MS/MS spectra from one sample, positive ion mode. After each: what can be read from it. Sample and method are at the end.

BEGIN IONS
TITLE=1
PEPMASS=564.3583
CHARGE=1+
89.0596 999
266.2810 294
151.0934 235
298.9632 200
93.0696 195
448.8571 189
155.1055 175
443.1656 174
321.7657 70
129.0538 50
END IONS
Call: Likely dodecaethylene glycol, OCCOCCOCCOCCOCCOCCOCCOCCOCCOCCOCCOCCO (C24H50O13, [M+NH4]+). Retention 2.2 min.

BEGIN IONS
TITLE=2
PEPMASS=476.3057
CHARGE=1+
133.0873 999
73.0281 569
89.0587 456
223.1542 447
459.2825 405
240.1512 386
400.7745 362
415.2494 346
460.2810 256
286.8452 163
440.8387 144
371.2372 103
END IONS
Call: Tentative composition C20H46NO11+. Retention 2.4 min.

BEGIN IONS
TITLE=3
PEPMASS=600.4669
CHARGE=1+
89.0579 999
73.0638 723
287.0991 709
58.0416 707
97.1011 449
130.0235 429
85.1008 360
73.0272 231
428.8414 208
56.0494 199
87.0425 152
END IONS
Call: Composition C30H66NO10+; not identified further. A better scan would help confirm this. Retention 2.3 min.

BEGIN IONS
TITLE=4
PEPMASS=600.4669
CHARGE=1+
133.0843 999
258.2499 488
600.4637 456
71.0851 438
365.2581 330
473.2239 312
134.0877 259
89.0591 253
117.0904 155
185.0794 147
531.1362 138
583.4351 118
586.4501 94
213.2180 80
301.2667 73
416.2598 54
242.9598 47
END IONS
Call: Composition C30H66NO10+; not identified further. Some main peaks are unassigned, so the spectrum may be mixed. Retention 2.2 min.

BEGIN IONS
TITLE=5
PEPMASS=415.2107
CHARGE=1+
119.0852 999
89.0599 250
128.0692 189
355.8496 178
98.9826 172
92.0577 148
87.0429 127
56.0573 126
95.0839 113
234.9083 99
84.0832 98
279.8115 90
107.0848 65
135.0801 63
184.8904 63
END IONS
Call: Composition C24H31O6+; not identified further. A better scan would help confirm this. Estimated probability 0.92. Retention 2.3 min.
Fragment ions: 107.0848: C8H11+; 119.0852: C9H11+; 135.0801: C9H11O+

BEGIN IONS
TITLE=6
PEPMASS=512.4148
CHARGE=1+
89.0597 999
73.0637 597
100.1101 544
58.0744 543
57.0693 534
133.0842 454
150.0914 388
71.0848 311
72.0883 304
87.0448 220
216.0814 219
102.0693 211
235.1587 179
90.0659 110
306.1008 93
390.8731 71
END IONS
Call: Tentative composition C26H58NO8+. Retention 2.3 min.

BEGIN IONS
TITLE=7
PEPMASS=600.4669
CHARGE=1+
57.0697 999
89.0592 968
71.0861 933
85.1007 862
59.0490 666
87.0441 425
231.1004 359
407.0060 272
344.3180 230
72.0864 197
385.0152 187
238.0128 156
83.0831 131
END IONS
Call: Likely Polidocanol, CCCCCCCCCCCCOCCOCCOCCOCCOCCOCCOCCOCCOCCO or a close isomer (C30H62O10, [M+NH4]+). Estimated probability 0.82. Retention 2.3 min.
Ranked candidates for C30H62O10 [M+NH4]+: 0.82 Polidocanol, CCCCCCCCCCCCOCCOCCOCCOCCOCCOCCOCCOCCOCCO; 0.18 not listed
Fragment ions: 57.0697: C4H9+; 59.0490: C3H7O+; 71.0861: C5H11+; 85.1007: C6H13+; 87.0441: C4H7O2+; 89.0592: C4H9O2+; 231.1004: C14H15O3+

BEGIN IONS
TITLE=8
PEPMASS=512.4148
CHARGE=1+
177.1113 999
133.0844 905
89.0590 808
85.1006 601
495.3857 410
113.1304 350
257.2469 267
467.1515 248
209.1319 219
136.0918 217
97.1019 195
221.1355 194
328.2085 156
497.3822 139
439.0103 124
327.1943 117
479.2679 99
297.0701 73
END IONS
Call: Tentatively Dodecylheptaglycol, CCCCCCCCCCCCOCCOCCOCCOCCOCCOCCOCCO or a related isomer (C26H54O8, [M+NH4]+). Likely class: Organooxygen compounds. A better scan would help confirm this. Estimated probability 0.58. Retention 2.3 min.
Ranked candidates for C26H54O8 [M+NH4]+: 0.58 Dodecylheptaglycol, CCCCCCCCCCCCOCCOCCOCCOCCOCCOCCOCCO; 0.42 not listed
Fragment ions: 85.1006: C6H13+; 89.0590: C4H9O2+; 97.1019: C7H13+; 177.1113: C8H17O4+; 209.1319: C16H17+; 257.2469: C16H33O2+

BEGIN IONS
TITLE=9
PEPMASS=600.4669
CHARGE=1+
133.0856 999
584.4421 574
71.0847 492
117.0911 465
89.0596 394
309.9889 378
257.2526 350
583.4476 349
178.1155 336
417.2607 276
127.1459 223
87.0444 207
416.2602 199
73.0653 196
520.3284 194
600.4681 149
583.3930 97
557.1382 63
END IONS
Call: Likely Polidocanol, CCCCCCCCCCCCOCCOCCOCCOCCOCCOCCOCCOCCOCCO or a close isomer (C30H62O10, [M+NH4]+). Retention 2.3 min.

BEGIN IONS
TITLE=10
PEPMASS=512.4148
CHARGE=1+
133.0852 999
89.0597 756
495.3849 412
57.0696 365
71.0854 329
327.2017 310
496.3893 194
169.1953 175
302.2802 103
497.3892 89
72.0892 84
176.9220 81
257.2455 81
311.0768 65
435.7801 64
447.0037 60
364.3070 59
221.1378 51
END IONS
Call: Tentatively Dodecylheptaglycol, CCCCCCCCCCCCOCCOCCOCCOCCOCCOCCOCCO or a related isomer (C26H54O8, [M+NH4]+). Estimated probability 0.59. Retention 2.3 min.
Ranked candidates for C26H54O8 [M+NH4]+: 0.59 Dodecylheptaglycol, CCCCCCCCCCCCOCCOCCOCCOCCOCCOCCOCCO; 0.41 not listed
Fragment ions: 57.0696: C4H9+; 71.0854: C5H11+; 89.0597: C4H9O2+; 133.0852: C6H13O3+; 169.1953: C12H25+; 221.1378: C10H21O5+; 327.2017: C14H31O8+; 364.3070: C19H42NO5+

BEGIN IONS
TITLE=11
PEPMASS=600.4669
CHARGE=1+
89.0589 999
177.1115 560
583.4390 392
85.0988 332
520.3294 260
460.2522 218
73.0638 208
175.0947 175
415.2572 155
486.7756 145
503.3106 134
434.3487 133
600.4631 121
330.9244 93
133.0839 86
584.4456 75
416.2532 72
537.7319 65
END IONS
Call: Likely Polidocanol, CCCCCCCCCCCCOCCOCCOCCOCCOCCOCCOCCOCCOCCO or a close isomer (C30H62O10, [M+NH4]+). Likely class: Organooxygen compounds. Estimated probability 0.87. Retention 2.3 min.
Ranked candidates for C30H62O10 [M+NH4]+: 0.87 Polidocanol, CCCCCCCCCCCCOCCOCCOCCOCCOCCOCCOCCOCCOCCO; 0.13 not listed
Fragment ions: 73.0638: C4H9O+; 89.0589: C4H9O2+; 177.1115: C8H17O4+; 583.4390: C30H63O10+ loss of NH3; 600.4631: C30H66NO10+ (precursor)

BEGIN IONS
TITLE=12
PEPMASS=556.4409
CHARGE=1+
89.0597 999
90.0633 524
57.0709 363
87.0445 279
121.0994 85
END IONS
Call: Tentatively Octaethylene glycol monododecyl ether, CCCCCCCCCCCCOCCOCCOCCOCCOCCOCCOCCOCCO or a related isomer (C28H58O9, [M+NH4]+). Likely class: Organooxygen compounds. A better scan would help confirm this. Estimated probability 0.69. Retention 2.3 min.
Ranked candidates for C28H58O9 [M+NH4]+: 0.69 Octaethylene glycol monododecyl ether, CCCCCCCCCCCCOCCOCCOCCOCCOCCOCCOCCOCCO; 0.31 not listed
Fragment ions: 87.0445: C4H7O2+; 89.0597: C4H9O2+

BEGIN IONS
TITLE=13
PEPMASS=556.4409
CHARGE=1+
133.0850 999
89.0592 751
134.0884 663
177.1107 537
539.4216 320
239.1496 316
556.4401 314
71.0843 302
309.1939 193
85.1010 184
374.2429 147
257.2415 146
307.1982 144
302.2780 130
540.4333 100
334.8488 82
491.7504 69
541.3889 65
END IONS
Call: Likely Octaethylene glycol monododecyl ether, CCCCCCCCCCCCOCCOCCOCCOCCOCCOCCOCCOCCO or a close isomer (C28H58O9, [M+NH4]+). Retention 2.4 min.

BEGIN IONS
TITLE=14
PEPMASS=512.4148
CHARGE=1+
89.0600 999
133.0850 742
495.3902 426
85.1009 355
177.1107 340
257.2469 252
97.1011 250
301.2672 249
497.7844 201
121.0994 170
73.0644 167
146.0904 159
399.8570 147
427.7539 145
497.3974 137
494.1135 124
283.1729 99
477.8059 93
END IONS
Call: Tentatively Dodecylheptaglycol, CCCCCCCCCCCCOCCOCCOCCOCCOCCOCCOCCO or a related isomer (C26H54O8, [M+NH4]+). Likely class: Organooxygen compounds. A better scan would help confirm this. Estimated probability 0.57. Retention 2.3 min.
Ranked candidates for C26H54O8 [M+NH4]+: 0.57 Dodecylheptaglycol, CCCCCCCCCCCCOCCOCCOCCOCCOCCOCCOCCO; 0.43 not listed
Fragment ions: 73.0644: C4H9O+; 85.1009: C6H13+; 89.0600: C4H9O2+; 97.1011: C7H13+; 133.0850: C6H13O3+; 257.2469: C16H33O2+; 495.3902: C26H55O8+ loss of NH3

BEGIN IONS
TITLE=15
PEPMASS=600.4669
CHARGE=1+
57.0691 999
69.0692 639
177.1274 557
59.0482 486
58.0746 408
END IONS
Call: Tentatively Polidocanol, CCCCCCCCCCCCOCCOCCOCCOCCOCCOCCOCCOCCOCCO or a related isomer (C30H62O10, [M+NH4]+). Estimated probability 0.56. Retention 2.4 min.
Ranked candidates for C30H62O10 [M+NH4]+: 0.56 Polidocanol, CCCCCCCCCCCCOCCOCCOCCOCCOCCOCCOCCOCCOCCO; 0.44 not listed
Fragment ions: 57.0691: C4H9+; 59.0482: C3H7O+; 69.0692: C5H9+; 177.1274: C12H17O+

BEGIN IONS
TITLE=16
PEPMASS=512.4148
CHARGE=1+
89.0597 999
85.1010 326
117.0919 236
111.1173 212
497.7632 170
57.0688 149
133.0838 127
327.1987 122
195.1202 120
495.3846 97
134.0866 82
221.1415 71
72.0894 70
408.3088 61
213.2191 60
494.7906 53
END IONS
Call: Tentatively Dodecylheptaglycol, CCCCCCCCCCCCOCCOCCOCCOCCOCCOCCOCCO or a related isomer (C26H54O8, [M+NH4]+). Likely class: Organooxygen compounds. A better scan would help confirm this. Estimated probability 0.58. Retention 2.4 min.
Ranked candidates for C26H54O8 [M+NH4]+: 0.58 Dodecylheptaglycol, CCCCCCCCCCCCOCCOCCOCCOCCOCCOCCOCCO; 0.42 not listed
Fragment ions: 85.1010: C6H13+; 89.0597: C4H9O2+; 111.1173: C8H15+

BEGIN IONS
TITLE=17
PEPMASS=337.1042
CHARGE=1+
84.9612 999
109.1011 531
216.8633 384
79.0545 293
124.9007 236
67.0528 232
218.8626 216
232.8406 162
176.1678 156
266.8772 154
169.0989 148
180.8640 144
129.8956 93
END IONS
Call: Fragments with one fitting formula: 109.1011 C8H13+, 79.0545 C6H7+. No formula scored well. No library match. Retention 2.2 min.

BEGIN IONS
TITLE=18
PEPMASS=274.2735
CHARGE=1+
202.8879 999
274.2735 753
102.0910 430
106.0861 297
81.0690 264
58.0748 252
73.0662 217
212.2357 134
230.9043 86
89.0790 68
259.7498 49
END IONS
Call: Tentative composition C16H36NO2+. Retention 2.3 min.

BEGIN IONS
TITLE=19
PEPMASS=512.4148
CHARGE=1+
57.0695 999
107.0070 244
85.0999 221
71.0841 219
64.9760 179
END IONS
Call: Tentative composition C26H58NO8+. Estimated probability 0.55. Retention 2.3 min.
Ranked candidates for C26H54O8 [M+NH4]+: 0.39 Dodecylheptaglycol, CCCCCCCCCCCCOCCOCCOCCOCCOCCOCCOCCO; 0.61 not listed
Fragment ions: 57.0695: C4H9+

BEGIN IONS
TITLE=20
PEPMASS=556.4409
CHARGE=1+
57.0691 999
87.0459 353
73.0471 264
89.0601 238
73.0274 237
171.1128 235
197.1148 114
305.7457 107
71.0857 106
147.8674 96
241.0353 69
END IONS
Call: Tentative composition C28H62NO9+. Estimated probability 0.70. Retention 2.3 min.
Ranked candidates for C28H58O9 [M+NH4]+: 0.35 Octaethylene glycol monododecyl ether, CCCCCCCCCCCCOCCOCCOCCOCCOCCOCCOCCOCCO; 0.65 not listed
Fragment ions: 57.0691: C4H9+; 71.0857: C5H11+; 73.0274: C3H5O2+; 89.0601: C4H9O2+

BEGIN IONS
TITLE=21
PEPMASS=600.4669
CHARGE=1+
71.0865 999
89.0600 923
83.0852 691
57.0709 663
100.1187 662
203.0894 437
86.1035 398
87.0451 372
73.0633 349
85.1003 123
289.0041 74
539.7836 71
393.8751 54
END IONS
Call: Composition C30H66NO10+; not identified further. Retention 2.3 min.

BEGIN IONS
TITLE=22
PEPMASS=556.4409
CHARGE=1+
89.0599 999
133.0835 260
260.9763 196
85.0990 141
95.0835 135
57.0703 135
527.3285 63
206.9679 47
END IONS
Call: Tentatively Octaethylene glycol monododecyl ether, CCCCCCCCCCCCOCCOCCOCCOCCOCCOCCOCCOCCO or a related isomer (C28H58O9, [M+NH4]+). A better scan would help confirm this. Estimated probability 0.70. Retention 2.3 min.
Ranked candidates for C28H58O9 [M+NH4]+: 0.70 Octaethylene glycol monododecyl ether, CCCCCCCCCCCCOCCOCCOCCOCCOCCOCCOCCOCCO; 0.30 not listed
Fragment ions: 57.0703: C4H9+; 89.0599: C4H9O2+

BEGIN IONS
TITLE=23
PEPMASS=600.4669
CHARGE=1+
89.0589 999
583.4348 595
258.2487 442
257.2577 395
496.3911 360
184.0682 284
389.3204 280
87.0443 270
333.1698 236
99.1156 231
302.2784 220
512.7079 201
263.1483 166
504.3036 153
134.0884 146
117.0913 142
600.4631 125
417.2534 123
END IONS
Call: Tentatively Polidocanol, CCCCCCCCCCCCOCCOCCOCCOCCOCCOCCOCCOCCOCCO or a related isomer (C30H62O10, [M+NH4]+). Retention 2.4 min.

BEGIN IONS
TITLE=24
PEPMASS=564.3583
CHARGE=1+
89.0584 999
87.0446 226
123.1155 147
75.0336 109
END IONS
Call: Tentative composition C24H54NO13+. Retention 2.2 min.

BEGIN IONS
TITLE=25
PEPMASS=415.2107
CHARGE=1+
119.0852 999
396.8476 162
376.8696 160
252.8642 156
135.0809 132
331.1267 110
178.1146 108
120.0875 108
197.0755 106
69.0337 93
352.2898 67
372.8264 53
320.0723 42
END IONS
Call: Tentative composition C24H31O6+. Estimated probability 0.76. Retention 2.2 min.
Ranked candidates for C24H30O6 [M+H]+: 0.14 Austinoneol, C=C1C2(C)CC3=C(C)C4(C=CC(=O)OC4(C)C)CCC3(C)C1(C(=O)OC)C(=O)C2O; 0.04 Dimethyldibenzylidene sorbitol, Cc1ccc(C2OC3COC(c4ccc(C)c(C)c4)OC3C(C(O)CO)O2)cc1C; 0.82 not listed
Fragment ions: 69.0337: C4H5O+; 119.0852: C9H11+; 135.0809: C9H11O+

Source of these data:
MS platform: 6545 Q-TOF LC/MS
Run type: blank
Method: Agilent 6545 Q-TOF LC/MS
Project: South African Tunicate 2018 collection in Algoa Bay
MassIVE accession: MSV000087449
